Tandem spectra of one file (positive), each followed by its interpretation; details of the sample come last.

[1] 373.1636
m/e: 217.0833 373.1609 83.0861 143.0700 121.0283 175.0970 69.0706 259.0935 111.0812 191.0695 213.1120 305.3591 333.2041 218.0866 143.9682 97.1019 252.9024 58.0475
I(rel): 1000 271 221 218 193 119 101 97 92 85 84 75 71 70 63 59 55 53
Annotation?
Small ions: 143.0700 C7H11O3+, 83.0861 C6H11+. Retention time: 4.8 min.

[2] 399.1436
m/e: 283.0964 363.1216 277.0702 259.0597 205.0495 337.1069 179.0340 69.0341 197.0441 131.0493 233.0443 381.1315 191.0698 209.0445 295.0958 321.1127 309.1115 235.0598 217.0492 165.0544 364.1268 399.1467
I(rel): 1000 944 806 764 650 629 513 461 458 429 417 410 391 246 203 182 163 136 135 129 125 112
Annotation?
Ion C22H23O7+, likely [M+H]+ of C22H22O7; structure open. (p = 0.82). Retention time: 3.9 min.

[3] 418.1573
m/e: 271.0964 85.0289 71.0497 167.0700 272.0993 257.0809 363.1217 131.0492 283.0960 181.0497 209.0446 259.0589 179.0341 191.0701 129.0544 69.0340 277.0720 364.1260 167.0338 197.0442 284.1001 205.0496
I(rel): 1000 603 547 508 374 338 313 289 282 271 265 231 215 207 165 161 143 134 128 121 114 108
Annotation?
Small ions: 129.0544 C6H9O3+, 85.0289 C4H5O2+, 71.0497 C4H7O+. Retention time: 3.9 min.

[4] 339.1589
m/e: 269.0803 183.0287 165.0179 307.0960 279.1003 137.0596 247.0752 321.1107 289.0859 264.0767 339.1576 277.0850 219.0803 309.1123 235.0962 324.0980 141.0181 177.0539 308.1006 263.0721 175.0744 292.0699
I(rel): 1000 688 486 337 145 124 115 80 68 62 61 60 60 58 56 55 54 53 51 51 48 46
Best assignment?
Ion formula probably C21H23O4+. (p = 0.73). Retention time: 4.4 min.

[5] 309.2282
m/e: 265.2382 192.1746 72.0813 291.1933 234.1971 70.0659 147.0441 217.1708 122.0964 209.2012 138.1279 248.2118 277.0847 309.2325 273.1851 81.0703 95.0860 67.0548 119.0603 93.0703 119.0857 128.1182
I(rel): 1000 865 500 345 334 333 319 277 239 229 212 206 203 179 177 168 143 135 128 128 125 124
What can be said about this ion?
Precursor loses CO2 to 265.2382, C2H5NO2 to 234.1971. Small ions: 138.1279 C9H16N+, 122.0964 C8H12N+, 72.0813 C4H10N+. Formula candidates: C16H29N4O2+, score 0.36. Retention time: 4.0 min.

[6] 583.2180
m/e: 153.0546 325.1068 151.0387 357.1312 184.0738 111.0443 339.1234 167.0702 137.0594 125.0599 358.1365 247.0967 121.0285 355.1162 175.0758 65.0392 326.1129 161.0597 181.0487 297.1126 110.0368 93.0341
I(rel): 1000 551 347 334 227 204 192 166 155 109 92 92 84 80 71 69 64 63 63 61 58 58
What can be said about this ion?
Assigned ions: 339.1234 C20H19O5+, 325.1068 C19H17O5+, 167.0702 C9H11O3+, 153.0546 C8H9O3+, 151.0387 C8H7O3+, 111.0443 C6H7O2+. Ion formula probably C31H35O11+. (p = 0.81). Retention time: 4.0 min.

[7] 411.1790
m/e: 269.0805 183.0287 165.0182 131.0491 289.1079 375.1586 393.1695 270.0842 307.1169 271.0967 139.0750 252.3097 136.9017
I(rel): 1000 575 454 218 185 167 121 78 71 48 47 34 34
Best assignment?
Precursor loses H2O to 393.1695, 2 H2O to 375.1586. Formula candidates: C18H28N4O5P+, score 0.11. Retention time: 4.0 min.

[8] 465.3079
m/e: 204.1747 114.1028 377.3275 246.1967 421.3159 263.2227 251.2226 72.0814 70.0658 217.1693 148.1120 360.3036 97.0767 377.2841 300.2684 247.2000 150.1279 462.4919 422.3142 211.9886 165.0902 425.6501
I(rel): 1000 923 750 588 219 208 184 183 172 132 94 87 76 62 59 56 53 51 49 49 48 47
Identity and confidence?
Small ions: 148.1120 C10H14N+, 114.1028 C5H12N3+, 72.0814 C4H10N+. Retention time: 4.8 min.

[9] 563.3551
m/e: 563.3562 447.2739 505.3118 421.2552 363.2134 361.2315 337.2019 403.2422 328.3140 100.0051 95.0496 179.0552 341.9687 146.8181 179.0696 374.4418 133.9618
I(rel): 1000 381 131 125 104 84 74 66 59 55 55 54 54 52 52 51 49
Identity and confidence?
Peaks explained: 337.2019 C19H29O5+, 179.0696 C10H11O3+, 179.0552 C6H11O6+, 95.0496 C6H7O+. Ion formula probably C30H52NaO8+. Retention time: 5.0 min.

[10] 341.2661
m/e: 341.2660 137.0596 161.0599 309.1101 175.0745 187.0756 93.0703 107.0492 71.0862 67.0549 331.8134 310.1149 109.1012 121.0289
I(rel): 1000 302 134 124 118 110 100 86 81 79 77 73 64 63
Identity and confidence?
Small ions: 107.0492 C7H7O+, 93.0703 C7H9+, 67.0549 C5H7+. Retention time: 4.6 min.

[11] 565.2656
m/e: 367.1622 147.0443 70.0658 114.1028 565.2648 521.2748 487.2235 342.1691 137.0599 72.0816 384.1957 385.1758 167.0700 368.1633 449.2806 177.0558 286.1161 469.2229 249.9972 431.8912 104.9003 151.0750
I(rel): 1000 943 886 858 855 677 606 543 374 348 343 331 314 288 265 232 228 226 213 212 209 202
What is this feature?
Small ions: 137.0599 C8H9O2+, 114.1028 C5H12N3+. Retention time: 4.6 min.

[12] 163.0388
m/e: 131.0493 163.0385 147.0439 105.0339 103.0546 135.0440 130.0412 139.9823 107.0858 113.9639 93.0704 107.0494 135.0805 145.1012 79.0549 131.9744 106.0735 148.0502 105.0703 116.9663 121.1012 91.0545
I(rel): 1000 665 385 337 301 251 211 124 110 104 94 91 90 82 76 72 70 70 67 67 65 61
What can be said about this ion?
Precursor loses CO to 135.0440. Ion C9H7O3+, likely [M+H]+ of C9H6O3; structure open. Retention time: 4.3 min.

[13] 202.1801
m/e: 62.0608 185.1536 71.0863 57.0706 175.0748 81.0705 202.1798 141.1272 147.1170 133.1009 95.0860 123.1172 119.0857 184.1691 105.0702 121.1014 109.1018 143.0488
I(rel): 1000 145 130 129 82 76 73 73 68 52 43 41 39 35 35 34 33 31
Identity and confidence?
Precursor loses NH3 to 185.1536. Tentatively N-(2-hydroxyethyl)nonanamide, CCCCCCCCC(=O)NCCO (C11H23NO2, [M+H]+). Likely class: Organonitrogen compounds. (p = 0.66). Retention time: 4.4 min.
Ranked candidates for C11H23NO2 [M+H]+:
- N-(2-hydroxyethyl)nonanamide, CCCCCCCCC(=O)NCCO 0.66
- something else 0.34

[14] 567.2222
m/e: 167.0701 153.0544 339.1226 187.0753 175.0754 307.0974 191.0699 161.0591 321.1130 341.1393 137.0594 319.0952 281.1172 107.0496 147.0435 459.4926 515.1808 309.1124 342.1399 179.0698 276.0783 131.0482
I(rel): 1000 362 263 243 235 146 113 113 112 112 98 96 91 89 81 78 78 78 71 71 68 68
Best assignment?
Ion formula probably C31H35O10+. (p = 0.77). Retention time: 3.9 min.

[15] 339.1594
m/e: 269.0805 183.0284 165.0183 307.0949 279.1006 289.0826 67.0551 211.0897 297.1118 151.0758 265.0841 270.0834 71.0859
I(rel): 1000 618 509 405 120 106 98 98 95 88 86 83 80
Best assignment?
Fragments: 269.0805 C16H13O4+, 165.0183 C8H5O4+. Ion formula probably C21H23O4+. (p = 0.73). Retention time: 4.9 min.

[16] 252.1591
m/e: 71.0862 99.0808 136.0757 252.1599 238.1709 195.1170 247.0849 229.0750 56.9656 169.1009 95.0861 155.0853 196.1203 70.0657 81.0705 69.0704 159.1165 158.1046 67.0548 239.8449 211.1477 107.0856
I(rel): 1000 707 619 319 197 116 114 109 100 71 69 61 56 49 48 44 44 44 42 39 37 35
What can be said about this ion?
Fragment formulas: 169.1009 C13H13+, 136.0757 C8H10NO+, 99.0808 C6H11O+, 71.0862 C5H11+. Ion formula probably C14H22NO3+. (p = 0.85). Retention time: 4.6 min.

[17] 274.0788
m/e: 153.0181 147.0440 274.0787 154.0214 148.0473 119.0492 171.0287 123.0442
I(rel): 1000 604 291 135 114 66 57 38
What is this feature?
[M+H]+ of C15H12O5; a weak lead is naringenin, O=C1CC(c2ccc(O)cc2)Oc2cc(O)cc(O)c21 or something close to it. What was isolated is the M+1 isotope of that ion. (p = 0.50). Retention time: 4.1 min.

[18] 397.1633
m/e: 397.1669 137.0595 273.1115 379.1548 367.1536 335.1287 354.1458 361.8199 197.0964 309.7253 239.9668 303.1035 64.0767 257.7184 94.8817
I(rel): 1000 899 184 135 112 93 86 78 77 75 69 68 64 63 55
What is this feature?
Precursor loses CH2O to 367.1536. Formula candidates: C18H26ClN4O4+, score 0.13; C15H29N2O8S+, score 0.12. Retention time: 4.0 min.

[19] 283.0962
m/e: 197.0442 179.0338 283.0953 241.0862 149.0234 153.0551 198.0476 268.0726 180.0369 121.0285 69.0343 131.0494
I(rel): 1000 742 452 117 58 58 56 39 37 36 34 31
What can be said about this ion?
Precursor loses C2H2O to 241.0862. Ion C17H15O4+, likely [M+H]+ of C17H14O4; structure open. Retention time: 3.9 min.

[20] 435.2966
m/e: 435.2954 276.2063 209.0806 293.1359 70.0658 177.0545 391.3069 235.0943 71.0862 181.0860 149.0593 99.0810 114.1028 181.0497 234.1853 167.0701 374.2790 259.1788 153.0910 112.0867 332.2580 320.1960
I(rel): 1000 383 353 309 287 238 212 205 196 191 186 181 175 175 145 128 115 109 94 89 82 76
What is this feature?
Precursor loses CO2 to 391.3069. Small ions: 114.1028 C5H12N3+, 99.0810 C6H11O+, 71.0862 C5H11+. Retention time: 4.6 min.

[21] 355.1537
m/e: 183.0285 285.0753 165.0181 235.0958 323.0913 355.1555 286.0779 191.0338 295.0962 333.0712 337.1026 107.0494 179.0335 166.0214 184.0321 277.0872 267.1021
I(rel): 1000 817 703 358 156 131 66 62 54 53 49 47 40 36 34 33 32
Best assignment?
Ion C21H23O5+, likely [M+H]+ of C21H22O5; structure open. Likely class: Flavonoids. (p = 0.82). Retention time: 3.9 min.
Ranked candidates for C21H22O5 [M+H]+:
- CC(C)=CCCc1c(O)cc(O)c2c1OC(c1ccc(O)cc1)CC2=O 0.44
- CC(C)=CCCc1c(O)cc2c(c1O)C(=O)CC(c1ccc(O)cc1)O2 (in silico) 0.03
- something else 0.53

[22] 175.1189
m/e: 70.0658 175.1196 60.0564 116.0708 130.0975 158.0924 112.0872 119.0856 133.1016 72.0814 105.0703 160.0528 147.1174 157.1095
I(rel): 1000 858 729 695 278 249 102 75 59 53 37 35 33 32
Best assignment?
Precursor loses NH3 to 158.0924, CH3NO to 130.0975. Tentatively Arginine, NC(N)=NCCCC(N)C(=O)O (C6H14N4O2, [M+H]+). Likely class: Carboxylic acids and derivatives. (p = 0.69). Retention time: 4.0 min.
Ranked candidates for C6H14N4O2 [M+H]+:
- Arginine, NC(N)=NCCCC(N)C(=O)O 0.69
- something else 0.31

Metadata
MS platform: Q Exactive
This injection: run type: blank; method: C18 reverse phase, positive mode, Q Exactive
Title: ONR Primary - Stool and Plasma
MassIVE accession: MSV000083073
